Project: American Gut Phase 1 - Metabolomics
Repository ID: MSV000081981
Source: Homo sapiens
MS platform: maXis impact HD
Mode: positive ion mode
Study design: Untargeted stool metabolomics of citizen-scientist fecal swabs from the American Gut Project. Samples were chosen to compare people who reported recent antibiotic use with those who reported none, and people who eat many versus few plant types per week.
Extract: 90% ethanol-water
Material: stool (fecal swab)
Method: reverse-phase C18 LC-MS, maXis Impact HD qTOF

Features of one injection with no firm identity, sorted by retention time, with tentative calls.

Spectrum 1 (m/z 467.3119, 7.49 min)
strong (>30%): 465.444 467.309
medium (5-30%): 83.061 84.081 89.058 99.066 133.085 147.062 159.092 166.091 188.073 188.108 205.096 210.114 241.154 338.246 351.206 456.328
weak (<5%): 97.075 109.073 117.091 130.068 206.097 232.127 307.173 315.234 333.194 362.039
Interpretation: Small ions: 159.092 C10H11N2+, 117.091 C6H13O2+, 99.066 C3H7N4+, 97.075 C5H9N2+, 84.081 C5H10N+, 83.061 C4H7N2+. Formula: undetermined. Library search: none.

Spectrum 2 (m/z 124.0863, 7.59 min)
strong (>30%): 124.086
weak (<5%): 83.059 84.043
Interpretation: Ion formula C6H10N3+; adduct and structure open. A better scan would help confirm this.

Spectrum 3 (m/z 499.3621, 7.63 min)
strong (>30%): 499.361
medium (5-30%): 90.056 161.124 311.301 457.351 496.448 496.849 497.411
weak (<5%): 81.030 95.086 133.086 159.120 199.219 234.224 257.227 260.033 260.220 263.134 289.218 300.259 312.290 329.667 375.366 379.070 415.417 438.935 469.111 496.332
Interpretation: Tentative composition C26H52NaO7+. This ion alone may not settle the call.

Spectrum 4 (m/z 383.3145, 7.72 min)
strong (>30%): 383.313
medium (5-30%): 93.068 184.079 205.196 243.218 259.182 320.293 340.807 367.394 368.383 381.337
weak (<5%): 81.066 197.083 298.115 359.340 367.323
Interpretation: Tentative composition C21H44NaO4+. This ion alone may not settle the call.

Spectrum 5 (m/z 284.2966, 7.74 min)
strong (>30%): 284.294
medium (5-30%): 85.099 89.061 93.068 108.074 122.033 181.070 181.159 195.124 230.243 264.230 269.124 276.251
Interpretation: Tentative composition C18H38NO+. A better scan would help confirm this.

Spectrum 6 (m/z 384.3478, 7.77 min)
strong (>30%): 338.341 [C22H44NO+ loss of CH2O2]
medium (5-30%): 81.067 95.085 [C7H11+] 114.091 [C6H12NO+] 123.116 [C9H15+] 259.111 275.987 339.342 368.391 375.429 375.995
weak (<5%): 89.058 97.101 115.074 137.128 145.102 [C11H13+] 149.133 151.110 167.066 193.190 198.188 249.315 268.251 303.324 340.354 368.275 369.413 382.365
Interpretation: C23H46NO3+; most likely C23H45NO3 as [M+H]+. No structure assigned. (p = 0.79)

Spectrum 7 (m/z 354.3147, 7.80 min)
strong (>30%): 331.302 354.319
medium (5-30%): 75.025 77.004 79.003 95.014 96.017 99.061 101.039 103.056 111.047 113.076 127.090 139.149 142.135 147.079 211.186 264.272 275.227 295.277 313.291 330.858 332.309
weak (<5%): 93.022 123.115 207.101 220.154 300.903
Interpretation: Small ions: 101.039 C8H5+, 95.014 C5H3O2+. Formula: undetermined. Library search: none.

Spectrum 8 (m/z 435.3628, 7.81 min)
strong (>30%): 98.983 [H4O4P+]
medium (5-30%): 116.991 140.011 433.419
weak (<5%): 95.082 132.079 159.116 212.096 241.200 248.998 267.175 369.339 408.416 421.292
Interpretation: [M+H]+ of C24H51O4P; best candidate, uncertain: Tris(2-ethylhexyl)phosphate, CCCCC(CC)COP(=O)(OCC(CC)CCCC)OCC(CC)CCCC. (p = 0.65).
Possible structures for C24H51O4P [M+H]+ (probability): Tris(2-ethylhexyl)phosphate, CCCCC(CC)COP(=O)(OCC(CC)CCCC)OCC(CC)CCCC (65%); dodecyl dihexyl phosphate, CCCCCCCCCCCCOP(=O)(OCCCCCC)OCCCCCC (5%); other (30%)

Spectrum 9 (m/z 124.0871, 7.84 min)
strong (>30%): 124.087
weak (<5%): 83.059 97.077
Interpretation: Ion formula C6H10N3+; adduct and structure open. A better scan would help confirm this.

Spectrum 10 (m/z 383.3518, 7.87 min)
strong (>30%): 109.101 [C8H13+]
medium (5-30%): 110.104 127.110 239.241 338.344 381.303
weak (<5%): 83.072 87.043 121.065 221.194 293.266 308.826 320.079 331.761 365.339 [C24H45O2+ loss of H2O] 383.350 [C24H47O3+ precursor]
Interpretation: C24H47O3+; most likely C24H46O3 as [M+H]+. No structure assigned. A better scan would help confirm this. (p = 0.73)

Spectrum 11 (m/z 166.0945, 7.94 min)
strong (>30%): 124.087 [C6H10N3+ loss of C2H2O] 166.097 [C8H12N3O+ precursor]
medium (5-30%): 84.045 [C4H6NO+ loss of C4H6N2] 148.083 149.077
Interpretation: C8H12N3O+; most likely C8H11N3O as [M+H]+. No structure assigned. (p = 0.87).
Possible structures for C8H11N3O [M+H]+ (probability): N-(2,4-diaminophenyl)acetamide, CC(=O)Nc1ccc(N)cc1N (7%); CC(=O)Nc1nc(N)ccc1C (in silico) (4%); CC(=O)Nc1ccc(C)c(N)n1 (in silico) (3%); CC(=O)Nc1cc(C)cc(N)n1 (in silico) (3%); other (83%)

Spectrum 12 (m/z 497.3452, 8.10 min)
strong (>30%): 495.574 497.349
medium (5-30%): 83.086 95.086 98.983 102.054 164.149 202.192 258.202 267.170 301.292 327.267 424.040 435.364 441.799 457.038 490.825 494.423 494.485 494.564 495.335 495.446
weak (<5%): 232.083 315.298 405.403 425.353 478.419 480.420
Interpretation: Small ions: 102.054 C4H8NO2+, 83.086 C6H11+. Formula: undetermined. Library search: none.

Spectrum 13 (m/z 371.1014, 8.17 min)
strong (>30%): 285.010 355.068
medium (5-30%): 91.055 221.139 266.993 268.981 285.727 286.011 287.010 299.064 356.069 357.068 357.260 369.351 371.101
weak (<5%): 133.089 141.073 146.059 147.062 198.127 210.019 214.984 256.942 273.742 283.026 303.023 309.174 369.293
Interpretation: Likely siloxane background ion. (p = 0.95)

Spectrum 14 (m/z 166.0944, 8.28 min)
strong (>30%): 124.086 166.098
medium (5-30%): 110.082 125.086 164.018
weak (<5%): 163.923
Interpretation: Tentative composition C10H13O2+. The selected precursor is its M+1 isotope peak.

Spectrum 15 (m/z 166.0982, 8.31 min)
strong (>30%): 166.096 [C8H12N3O+ precursor]
medium (5-30%): 124.087 [C6H10N3+ loss of C2H2O] 125.072
weak (<5%): 84.044 [C4H6NO+ loss of C4H6N2]
Interpretation: Tentative composition C8H12N3O+. A better scan would help confirm this. (p = 0.64)

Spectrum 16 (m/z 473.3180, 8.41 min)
strong (>30%): 361.193 [C21H30O3P+ loss of C8H16] 417.256 [C25H38O3P+ loss of C4H8] 473.317 [C29H46O3P+ precursor]
medium (5-30%): 249.068 305.130 [C17H22O3P+ loss of C12H24] 362.196 418.258 471.325
weak (<5%): 85.101 116.075 147.116 [C11H15+] 153.000 193.181 202.092 207.102 229.100 250.074 267.181 305.335 306.129 307.131 313.192 412.370 419.234 422.448 452.446 453.451 471.460
Interpretation: C29H46O3P+; most likely C29H45O3P as [M+H]+. No structure assigned. Class: Benzene and substituted derivatives. (p = 0.90).
Possible structures for C29H45O3P [M+H]+ (probability): CC(C)(C)c1ccc(OP(C)(=O)Oc2ccc(C(C)(C)C)cc2C(C)(C)C)c(C(C)(C)C)c1 (25%); bis(2,4-ditert-butylphenyl) methyl phosphite, COP(Oc1ccc(C(C)(C)C)cc1C(C)(C)C)Oc1ccc(C(C)(C)C)cc1C(C)(C)C (14%); Cc1cc(C(C)(C)C)c(OP(O)Oc2ccc(C(C)(C)C)cc2C(C)(C)C)c(C(C)(C)C)c1 (11%); other (50%)

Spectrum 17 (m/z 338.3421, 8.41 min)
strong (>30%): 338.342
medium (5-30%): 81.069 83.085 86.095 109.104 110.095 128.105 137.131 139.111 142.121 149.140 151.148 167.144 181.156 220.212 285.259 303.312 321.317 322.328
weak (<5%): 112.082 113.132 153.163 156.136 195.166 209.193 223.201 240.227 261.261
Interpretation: Ion formula C22H44NO+; adduct and structure open.

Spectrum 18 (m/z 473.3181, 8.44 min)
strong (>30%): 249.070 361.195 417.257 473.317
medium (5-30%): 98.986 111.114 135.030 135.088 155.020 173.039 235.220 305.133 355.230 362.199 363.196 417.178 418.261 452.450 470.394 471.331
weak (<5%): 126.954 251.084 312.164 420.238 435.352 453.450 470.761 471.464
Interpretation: Ion formula C29H46O3P+; adduct and structure open. A better scan would help confirm this.

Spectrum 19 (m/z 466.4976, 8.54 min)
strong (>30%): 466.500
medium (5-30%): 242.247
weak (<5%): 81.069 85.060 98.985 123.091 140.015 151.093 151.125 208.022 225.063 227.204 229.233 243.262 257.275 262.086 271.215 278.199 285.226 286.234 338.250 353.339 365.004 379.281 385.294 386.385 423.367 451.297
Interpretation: Tentative composition C31H64NO+.
